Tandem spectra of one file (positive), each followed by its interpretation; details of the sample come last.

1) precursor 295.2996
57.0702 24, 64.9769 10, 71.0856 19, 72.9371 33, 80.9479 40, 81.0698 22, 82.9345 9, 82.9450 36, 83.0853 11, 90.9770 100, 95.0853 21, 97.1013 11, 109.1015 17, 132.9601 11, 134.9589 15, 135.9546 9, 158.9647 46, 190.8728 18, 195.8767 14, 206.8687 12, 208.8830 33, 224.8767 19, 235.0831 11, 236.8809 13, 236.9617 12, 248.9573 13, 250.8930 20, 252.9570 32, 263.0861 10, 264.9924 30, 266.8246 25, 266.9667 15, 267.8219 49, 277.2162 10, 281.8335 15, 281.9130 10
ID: Ion formula probably C20H39O+. A better scan would help confirm this. Some main peaks are unassigned, so the spectrum may be mixed. The spectrum may be mixed. Elutes at 1027 s. CE 32.

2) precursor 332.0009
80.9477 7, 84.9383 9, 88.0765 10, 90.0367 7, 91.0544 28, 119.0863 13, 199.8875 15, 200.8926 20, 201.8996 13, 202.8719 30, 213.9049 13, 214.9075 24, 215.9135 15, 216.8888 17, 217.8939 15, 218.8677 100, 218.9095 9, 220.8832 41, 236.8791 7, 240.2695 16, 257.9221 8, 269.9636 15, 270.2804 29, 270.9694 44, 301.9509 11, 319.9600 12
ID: Reads as inorganic or metal-containing ion. Elutes at 1054 s. CE 32.

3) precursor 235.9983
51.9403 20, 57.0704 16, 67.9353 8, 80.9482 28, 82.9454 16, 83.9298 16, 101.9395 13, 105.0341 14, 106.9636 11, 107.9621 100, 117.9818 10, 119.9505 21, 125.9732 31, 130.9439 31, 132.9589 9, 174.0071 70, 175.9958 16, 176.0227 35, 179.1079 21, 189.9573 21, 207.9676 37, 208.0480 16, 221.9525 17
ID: Reads as inorganic or metal-containing ion. The spectrum may be mixed. Elutes at 1019 s. CE 32.

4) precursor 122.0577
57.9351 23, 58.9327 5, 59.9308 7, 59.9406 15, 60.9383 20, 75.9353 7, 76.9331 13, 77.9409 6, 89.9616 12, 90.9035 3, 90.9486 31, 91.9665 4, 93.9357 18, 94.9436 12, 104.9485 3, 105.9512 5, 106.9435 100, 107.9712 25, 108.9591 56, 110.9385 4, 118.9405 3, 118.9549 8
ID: Reads as inorganic or metal-containing ion. The spectrum may be mixed. Elutes at 1040 s. CE 32.

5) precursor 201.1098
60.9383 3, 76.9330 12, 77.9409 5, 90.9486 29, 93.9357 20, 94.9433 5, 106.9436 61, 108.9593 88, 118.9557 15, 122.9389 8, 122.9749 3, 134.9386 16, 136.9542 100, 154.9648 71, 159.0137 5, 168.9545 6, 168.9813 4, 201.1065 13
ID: Reads as inorganic or metal-containing ion. The spectrum may be mixed. Elutes at 1040 s. CE 32.

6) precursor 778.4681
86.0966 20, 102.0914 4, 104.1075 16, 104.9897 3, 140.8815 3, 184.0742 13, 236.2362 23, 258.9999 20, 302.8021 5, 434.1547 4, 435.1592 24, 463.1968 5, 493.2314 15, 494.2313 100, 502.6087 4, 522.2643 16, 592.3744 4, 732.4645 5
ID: Fragments with one fitting formula: 104.1075 C5H14NO+, 86.0966 C5H12N+. Possible markers: 104.1075 (choline). No confident formula. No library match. Elutes at 1048 s. CE 32.

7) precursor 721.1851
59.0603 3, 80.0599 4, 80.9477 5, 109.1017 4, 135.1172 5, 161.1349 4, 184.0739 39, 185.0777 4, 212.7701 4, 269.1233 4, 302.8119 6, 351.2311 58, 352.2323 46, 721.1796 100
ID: Fragments with one fitting formula: 135.1172 C10H15+, 109.1017 C8H13+, 59.0603 C2H7N2+. No confident formula. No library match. Elutes at 1036 s. CE 32.

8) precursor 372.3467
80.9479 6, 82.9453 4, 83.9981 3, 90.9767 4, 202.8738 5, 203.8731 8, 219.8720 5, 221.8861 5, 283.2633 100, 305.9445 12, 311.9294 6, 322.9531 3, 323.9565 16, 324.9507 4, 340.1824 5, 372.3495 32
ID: Likely 2-hexadecanoyloxyethyl-(2-hydroxyethyl)-dimethylazanium, CCCCCCCCCCCCCCCC(=O)OCC[N+](C)(C)CCO or a close isomer (C22H46NO3, [M]+). Elutes at 1030 s. CE 32.
Chance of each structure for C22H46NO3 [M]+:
  2-hexadecanoyloxyethyl-(2-hydroxyethyl)-dimethylazanium, CCCCCCCCCCCCCCCC(=O)OCC[N+](C)(C)CCO, p=72%
  not listed, p=28%
Peak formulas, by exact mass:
  283.2633 C18H35O2+ (C4H11NO lost)
  372.3495 precursor

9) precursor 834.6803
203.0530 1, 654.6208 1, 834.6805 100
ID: Composition C48H93NNaO8+; not identified further. Another ion of the same compound would help confirm this. Elutes at 1048 s. CE 32.

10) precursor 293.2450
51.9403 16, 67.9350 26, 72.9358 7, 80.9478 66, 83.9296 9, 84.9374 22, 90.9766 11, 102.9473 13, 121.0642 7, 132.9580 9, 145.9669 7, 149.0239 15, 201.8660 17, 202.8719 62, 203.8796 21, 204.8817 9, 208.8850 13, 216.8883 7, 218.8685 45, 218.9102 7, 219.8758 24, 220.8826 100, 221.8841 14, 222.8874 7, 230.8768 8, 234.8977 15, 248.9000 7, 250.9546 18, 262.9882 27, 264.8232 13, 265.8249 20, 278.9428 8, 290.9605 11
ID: Reads as inorganic or metal-containing ion. The spectrum may be mixed. Elutes at 1022 s. CE 32.

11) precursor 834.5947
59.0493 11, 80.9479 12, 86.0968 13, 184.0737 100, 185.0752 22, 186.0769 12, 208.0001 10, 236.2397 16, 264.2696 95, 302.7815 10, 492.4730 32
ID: Fragments with one fitting formula: 86.0968 C5H12N+, 59.0493 C3H7O+. No confident formula. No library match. Elutes at 1035 s. CE 32.

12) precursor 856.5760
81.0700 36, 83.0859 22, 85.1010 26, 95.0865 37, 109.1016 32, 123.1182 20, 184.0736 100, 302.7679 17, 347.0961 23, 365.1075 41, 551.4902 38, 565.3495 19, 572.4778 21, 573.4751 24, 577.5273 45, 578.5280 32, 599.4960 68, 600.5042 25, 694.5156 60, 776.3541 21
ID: Fragments with one fitting formula: 109.1016 C8H13+, 85.1010 C6H13+, 83.0859 C6H11+, 81.0700 C6H9+. No confident formula. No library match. Elutes at 1035 s. CE 32.

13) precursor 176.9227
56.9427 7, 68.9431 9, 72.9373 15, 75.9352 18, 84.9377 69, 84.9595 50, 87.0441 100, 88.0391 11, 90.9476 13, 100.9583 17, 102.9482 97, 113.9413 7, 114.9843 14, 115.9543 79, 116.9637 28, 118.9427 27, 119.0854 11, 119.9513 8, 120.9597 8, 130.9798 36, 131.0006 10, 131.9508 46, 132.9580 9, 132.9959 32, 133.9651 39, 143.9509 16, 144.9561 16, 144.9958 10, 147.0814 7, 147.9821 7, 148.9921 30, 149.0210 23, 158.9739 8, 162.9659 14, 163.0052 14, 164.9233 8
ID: Reads as inorganic or metal-containing ion. The spectrum may be mixed. Elutes at 1019 s. CE 32.

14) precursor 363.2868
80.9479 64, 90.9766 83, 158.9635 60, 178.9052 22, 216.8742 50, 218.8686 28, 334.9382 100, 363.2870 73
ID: Ion formula probably C21H40NaO3+. Another ion of the same compound would help confirm this. Elutes at 1028 s. CE 32.

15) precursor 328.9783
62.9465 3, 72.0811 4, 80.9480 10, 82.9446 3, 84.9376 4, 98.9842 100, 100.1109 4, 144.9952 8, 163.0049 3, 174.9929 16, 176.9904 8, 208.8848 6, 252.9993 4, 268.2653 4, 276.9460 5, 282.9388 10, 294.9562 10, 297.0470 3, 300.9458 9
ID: Reads as inorganic or metal-containing ion. The spectrum may be mixed. Elutes at 1019 s. CE 32.

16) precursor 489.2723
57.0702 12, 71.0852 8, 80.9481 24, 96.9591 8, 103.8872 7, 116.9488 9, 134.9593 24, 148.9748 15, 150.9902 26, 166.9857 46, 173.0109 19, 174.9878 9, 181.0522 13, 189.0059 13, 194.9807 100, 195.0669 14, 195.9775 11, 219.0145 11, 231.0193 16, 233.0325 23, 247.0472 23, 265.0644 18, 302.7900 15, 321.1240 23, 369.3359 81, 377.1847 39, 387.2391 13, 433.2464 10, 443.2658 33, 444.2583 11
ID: Mass differences fit CH2O2 to 443.2658. Fragments with one fitting formula: 71.0852 C5H11+, 57.0702 C4H9+. No confident formula. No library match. Elutes at 1026 s. CE 32.

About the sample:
Source: Homo sapiens
Mass spectrometer: Thermo Q Exactive HF-X Orbitrap
Clinical group: normal semen quality
Material: seminal plasma
Birth outcome: Live birth
Sample metadata: chromatography: Reversed phase; Acquity UPLC HSS T3 C18 (100 x 2.1mm, 1.8um); seminal quality: NSQ
Study: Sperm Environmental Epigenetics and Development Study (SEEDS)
